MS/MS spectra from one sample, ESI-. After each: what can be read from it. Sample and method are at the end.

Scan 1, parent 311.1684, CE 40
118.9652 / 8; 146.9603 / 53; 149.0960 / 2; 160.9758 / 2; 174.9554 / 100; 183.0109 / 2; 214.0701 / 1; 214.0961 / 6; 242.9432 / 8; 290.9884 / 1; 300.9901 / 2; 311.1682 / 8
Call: Ion formula probably C17H27O3S-. This spectrum alone may not be enough to confirm it. Some main peaks are unassigned, so the spectrum may be mixed. The spectrum may be mixed. tR 8.8 min.

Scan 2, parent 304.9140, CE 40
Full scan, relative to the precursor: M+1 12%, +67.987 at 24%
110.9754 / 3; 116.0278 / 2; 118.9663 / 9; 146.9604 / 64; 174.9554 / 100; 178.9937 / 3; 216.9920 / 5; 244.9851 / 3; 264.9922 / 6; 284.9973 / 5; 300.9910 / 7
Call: Likely inorganic or metal-containing ion. tR 8.8 min.

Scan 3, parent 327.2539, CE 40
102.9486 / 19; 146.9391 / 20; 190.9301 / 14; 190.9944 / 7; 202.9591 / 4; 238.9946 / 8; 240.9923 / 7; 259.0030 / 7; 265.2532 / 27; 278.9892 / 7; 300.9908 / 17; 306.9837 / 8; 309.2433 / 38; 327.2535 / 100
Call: Composition C19H35O4-; not identified further. This scan alone may not settle the call. The spectrum may be mixed. tR 8.8 min.

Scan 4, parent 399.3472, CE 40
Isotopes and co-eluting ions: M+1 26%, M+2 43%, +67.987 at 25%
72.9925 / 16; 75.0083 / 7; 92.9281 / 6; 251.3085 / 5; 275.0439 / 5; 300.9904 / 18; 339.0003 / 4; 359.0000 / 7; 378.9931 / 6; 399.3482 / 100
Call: Formula: undetermined. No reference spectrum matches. tR 8.8 min.

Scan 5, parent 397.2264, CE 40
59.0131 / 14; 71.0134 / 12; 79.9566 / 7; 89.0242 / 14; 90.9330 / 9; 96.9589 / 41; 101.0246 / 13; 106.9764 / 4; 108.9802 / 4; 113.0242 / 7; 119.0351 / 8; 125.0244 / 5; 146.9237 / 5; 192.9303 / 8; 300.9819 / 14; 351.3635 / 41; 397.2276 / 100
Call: Formula: undetermined. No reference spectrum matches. The spectrum may be mixed. tR 8.9 min.

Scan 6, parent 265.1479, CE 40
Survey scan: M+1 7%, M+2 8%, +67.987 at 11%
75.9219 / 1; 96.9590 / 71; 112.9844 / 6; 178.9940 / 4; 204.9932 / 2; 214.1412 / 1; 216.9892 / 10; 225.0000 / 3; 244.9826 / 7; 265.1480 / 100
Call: Tentative formulas, best first: C12H25O4S- 0.35. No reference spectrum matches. tR 8.9 min.

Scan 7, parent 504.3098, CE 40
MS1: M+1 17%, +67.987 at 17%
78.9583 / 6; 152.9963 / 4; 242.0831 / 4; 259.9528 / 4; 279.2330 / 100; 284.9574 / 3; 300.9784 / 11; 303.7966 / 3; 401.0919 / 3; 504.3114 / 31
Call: Ion formula probably C25H47NO7P-. This ion alone may not settle the call. tR 8.9 min.

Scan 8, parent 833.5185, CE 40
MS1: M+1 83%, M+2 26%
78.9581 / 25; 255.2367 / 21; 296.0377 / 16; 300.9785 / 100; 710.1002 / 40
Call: Ion formula probably C43H78O13P-. Some main peaks are unassigned, so the spectrum may be mixed. tR 8.9 min.

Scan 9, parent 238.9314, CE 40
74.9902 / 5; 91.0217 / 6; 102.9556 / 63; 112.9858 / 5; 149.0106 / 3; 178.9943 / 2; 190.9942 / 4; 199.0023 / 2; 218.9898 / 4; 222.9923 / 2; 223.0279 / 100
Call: Likely salt cluster ion: C3H3O6ClNa3-. This scan alone may not settle the call. The spectrum may be mixed. tR 8.9 min.

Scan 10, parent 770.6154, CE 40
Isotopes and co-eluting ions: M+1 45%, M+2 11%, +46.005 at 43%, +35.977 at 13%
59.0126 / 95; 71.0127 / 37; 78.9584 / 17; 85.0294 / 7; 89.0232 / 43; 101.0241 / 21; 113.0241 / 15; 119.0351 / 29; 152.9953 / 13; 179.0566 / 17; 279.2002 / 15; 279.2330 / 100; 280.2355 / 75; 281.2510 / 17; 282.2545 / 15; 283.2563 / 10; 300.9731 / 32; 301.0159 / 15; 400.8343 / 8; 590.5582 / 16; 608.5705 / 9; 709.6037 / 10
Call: Ion formula probably C44H84NO9-. tR 8.9 min.
Assigned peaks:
59.0126: C2H3O2-
71.0127: C3H3O2-
85.0294: C4H5O2-
89.0232: C3H5O3-
101.0241: C4H5O3-
113.0241: C5H5O3-
119.0351: C4H7O4-
179.0566: C9H9NO3-•

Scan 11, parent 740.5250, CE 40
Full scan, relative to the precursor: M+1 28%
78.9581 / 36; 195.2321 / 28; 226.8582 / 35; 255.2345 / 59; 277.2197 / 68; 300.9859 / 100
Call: Composition C41H75NO8P-; not identified further. This scan alone may not settle the call. tR 8.9 min.

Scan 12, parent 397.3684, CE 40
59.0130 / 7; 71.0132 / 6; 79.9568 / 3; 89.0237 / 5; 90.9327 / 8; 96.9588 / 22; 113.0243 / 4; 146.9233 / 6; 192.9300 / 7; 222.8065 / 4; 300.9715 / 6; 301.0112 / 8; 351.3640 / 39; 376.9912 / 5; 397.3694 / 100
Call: Formula: undetermined. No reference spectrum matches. The spectrum may be mixed. tR 8.9 min.

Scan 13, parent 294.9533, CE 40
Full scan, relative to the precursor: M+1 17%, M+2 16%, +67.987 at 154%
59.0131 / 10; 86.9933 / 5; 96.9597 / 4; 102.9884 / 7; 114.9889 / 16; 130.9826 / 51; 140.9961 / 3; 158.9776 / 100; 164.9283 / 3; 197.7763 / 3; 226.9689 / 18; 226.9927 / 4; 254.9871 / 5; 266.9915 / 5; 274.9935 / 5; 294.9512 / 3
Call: Likely inorganic or metal-containing ion. tR 8.9 min.

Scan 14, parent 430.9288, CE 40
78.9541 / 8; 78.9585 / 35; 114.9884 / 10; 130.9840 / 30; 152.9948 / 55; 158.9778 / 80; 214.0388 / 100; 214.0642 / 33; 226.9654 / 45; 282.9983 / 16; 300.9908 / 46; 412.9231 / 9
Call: Likely inorganic or metal-containing ion. This scan alone may not settle the call. The spectrum may be mixed. tR 8.9 min.

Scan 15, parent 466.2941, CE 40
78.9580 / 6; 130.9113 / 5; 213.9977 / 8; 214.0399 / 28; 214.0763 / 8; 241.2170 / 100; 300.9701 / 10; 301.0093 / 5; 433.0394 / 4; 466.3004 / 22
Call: Ion formula probably C22H45NO7P-. The spectrum may be mixed. tR 8.9 min.

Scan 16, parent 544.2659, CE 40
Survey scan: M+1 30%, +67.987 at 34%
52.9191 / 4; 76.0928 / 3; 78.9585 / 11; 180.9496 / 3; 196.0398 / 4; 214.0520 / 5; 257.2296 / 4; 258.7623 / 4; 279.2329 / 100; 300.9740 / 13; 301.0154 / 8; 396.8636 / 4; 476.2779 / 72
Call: Composition C24H44NNaO9P-; not identified further. This ion alone may not settle the call. tR 8.9 min.

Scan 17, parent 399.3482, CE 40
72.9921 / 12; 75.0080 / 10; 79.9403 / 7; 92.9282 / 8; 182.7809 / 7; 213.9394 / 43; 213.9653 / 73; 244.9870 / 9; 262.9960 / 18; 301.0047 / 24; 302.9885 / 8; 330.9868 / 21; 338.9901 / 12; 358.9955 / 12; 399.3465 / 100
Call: Formula: undetermined. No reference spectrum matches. The spectrum may be mixed. tR 8.9 min.

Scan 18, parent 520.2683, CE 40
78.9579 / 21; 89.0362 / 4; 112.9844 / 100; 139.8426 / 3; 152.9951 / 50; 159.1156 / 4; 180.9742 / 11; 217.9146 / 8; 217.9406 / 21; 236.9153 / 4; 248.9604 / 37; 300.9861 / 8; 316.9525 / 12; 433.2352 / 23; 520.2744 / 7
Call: Composition C24H43NO9P-; not identified further. Some main peaks are unassigned, so the spectrum may be mixed. The spectrum may be mixed. tR 8.9 min.

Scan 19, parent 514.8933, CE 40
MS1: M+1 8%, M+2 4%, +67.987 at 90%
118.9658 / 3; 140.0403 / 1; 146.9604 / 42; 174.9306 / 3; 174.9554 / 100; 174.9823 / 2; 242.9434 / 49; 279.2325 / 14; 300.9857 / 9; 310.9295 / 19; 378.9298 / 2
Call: Likely inorganic or metal-containing ion. This scan alone may not settle the call. tR 8.9 min.

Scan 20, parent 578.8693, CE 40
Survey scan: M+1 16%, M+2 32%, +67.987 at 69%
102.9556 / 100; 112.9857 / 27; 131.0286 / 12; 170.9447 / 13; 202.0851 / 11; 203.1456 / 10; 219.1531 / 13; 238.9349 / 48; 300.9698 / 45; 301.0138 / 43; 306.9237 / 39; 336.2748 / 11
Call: Likely inorganic or metal-containing ion. tR 8.9 min.

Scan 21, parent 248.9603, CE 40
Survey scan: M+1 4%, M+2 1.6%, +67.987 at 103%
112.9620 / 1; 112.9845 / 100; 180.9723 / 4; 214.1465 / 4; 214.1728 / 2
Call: Likely inorganic or metal-containing ion. tR 8.9 min.

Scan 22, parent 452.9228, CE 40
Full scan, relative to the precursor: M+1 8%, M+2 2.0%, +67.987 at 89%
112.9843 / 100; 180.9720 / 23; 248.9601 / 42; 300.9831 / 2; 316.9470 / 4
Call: Likely inorganic or metal-containing ion. tR 8.9 min.

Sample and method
Organism or sample type: Triticum aestivum
MS platform: Thermo Q Exactive HF-X Orbitrap
Study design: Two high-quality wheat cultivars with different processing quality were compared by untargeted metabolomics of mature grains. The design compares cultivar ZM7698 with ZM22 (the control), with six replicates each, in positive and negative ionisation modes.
Extract: 80% methanol
Method: negative polarity, C18
Strain: Zhengmai 7698
Material: grain
Sample: cultivar: ZM7698
Project: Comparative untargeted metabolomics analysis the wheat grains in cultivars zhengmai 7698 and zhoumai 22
